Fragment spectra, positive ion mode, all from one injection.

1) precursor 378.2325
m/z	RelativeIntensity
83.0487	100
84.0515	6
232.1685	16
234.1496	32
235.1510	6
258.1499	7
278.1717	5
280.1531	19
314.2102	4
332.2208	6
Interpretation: Tentative formulas, best first: C21H32NO5+, score 0.13. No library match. Eluted at 11.8 min.

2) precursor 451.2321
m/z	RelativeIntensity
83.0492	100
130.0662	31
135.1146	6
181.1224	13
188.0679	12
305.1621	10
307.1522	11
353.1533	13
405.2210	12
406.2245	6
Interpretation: Mass differences fit CH2O2 to 405.2210. Tentative formulas, best first: C19H35N2O10+, score 0.11. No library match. Eluted at 11.6 min.

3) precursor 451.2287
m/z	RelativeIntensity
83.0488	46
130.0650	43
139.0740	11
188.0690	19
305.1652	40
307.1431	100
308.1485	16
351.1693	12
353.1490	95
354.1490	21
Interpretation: Tentative composition C26H31N2O5+. This scan alone may not settle the call. Estimated probability 0.70. Eluted at 11.8 min.
Annotated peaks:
m/z 83.0488 C5H7O+
m/z 130.0650 C9H8N+
m/z 139.0740 C8H11O2+
m/z 188.0690 C11H10NO2+
m/z 305.1652 C20H21N2O+
m/z 307.1431 C19H19N2O2+
m/z 351.1693 C21H23N2O3+
m/z 353.1490 C20H21N2O4+ (C6H10O lost)
m/z 354.1490 C24H20NO2+ (C2H11NO3 lost)

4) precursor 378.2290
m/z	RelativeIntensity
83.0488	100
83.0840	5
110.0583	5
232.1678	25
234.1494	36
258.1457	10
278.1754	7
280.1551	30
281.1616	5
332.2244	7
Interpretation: Mass differences fit C6H10O4 to 232.1678. Tentative formulas, best first: C21H32NO5+, score 0.82. Top candidate: [M+H]+ of C21H31NO5. If C21H32NO5+: main product ions: 332.2244 C20H30NO3+, 280.1551 C15H22NO4+, 278.1754 C16H24NO3+, 234.1494 C14H20NO2+, 232.1678 C15H22NO+, 110.0583 C6H8NO+, 83.0840 C6H11+, 83.0488 C5H7O+. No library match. Eluted at 11.8 min.

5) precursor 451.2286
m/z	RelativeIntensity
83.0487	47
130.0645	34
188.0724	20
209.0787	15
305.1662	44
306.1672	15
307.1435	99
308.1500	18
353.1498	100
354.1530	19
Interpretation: Mass differences fit C6H10O4 to 305.1662. Tentative formulas, best first: C23H35N2O5S+, score 0.10. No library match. Eluted at 11.9 min.

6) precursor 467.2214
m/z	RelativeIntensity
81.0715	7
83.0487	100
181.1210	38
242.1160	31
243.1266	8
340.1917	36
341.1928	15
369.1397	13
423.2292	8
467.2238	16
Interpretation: Tentative composition C26H31N2O6+. Estimated probability 0.62. Eluted at 11.6 min.
Annotated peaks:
m/z 83.0487 C5H7O+
m/z 181.1210 C11H17O2+
m/z 242.1160 C15H16NO2+
m/z 340.1917 C21H26NO3+
m/z 423.2292 C25H31N2O4+ (CO2 lost)
Possible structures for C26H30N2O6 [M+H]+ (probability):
COc1ccc(C2C(C(=O)N3CCC4(CC3)OCCO4)CC(=O)N2c2ccc(OC)cc2)cc1 (17%)
other (83%)

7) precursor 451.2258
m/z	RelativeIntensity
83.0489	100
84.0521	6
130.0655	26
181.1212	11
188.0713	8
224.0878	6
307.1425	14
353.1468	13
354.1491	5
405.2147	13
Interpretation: Tentative composition C26H31N2O5+. Estimated probability 0.80. Eluted at 11.6 min.
Annotated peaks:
m/z 83.0489 C5H7O+
m/z 130.0655 C9H8N+
m/z 181.1212 C11H17O2+
m/z 188.0713 C11H10NO2+
m/z 307.1425 C19H19N2O2+
m/z 353.1468 C20H21N2O4+ (C6H10O lost)
m/z 405.2147 C25H29N2O3+ (CH2O2 lost)

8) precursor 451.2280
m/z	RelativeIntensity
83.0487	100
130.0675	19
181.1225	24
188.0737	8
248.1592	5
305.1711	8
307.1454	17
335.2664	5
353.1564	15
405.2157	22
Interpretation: Tentative composition C26H31N2O5+. This scan alone may not settle the call. Estimated probability 0.79. Eluted at 11.7 min.
Annotated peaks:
m/z 83.0487 C5H7O+
m/z 181.1225 C11H17O2+
m/z 305.1711 C18H25O4+
m/z 405.2157 C25H29N2O3+ (CH2O2 lost)

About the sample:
The study covers: Myoporeae, Eremophila, Bontia daphnoides, Myoporum
Instrument: micrOTOF-Q II
Study design: Leaf extracts of 291 species and subspecies of the plant tribe Myoporeae, mainly Eremophila, were profiled by untargeted LC-MS/MS to build a molecular network of chemical diversity. Samples are grouped by phylogenetic clade, leaf traits, pollination, distribution and traditional use. Pooled QC samples are included.
Material: leaf extract
Dataset: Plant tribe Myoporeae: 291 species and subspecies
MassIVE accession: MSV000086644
